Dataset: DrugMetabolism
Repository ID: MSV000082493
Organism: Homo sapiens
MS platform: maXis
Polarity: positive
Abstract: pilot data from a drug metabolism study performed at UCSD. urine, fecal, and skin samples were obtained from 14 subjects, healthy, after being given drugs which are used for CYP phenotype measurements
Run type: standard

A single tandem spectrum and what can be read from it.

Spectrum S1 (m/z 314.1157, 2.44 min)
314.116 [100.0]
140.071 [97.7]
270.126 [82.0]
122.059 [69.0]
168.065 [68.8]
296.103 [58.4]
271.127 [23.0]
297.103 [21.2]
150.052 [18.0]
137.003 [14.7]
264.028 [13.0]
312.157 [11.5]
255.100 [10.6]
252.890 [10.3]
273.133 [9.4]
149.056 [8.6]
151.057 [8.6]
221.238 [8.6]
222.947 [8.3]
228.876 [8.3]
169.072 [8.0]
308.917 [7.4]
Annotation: Neutral losses: H2O to 296.103, CO2 to 270.126. Formula candidates: C14H21NO5P+, score 0.73; C13H20N3O4S+, score 0.27. Top candidate: [M+H]+ of C14H20NO5P. Assuming C14H21NO5P+: fragments: 296.103 C14H19NO4P+, 270.126 C13H21NO3P+, 140.071 C7H10NO2+, 122.059 C7H8NO+.
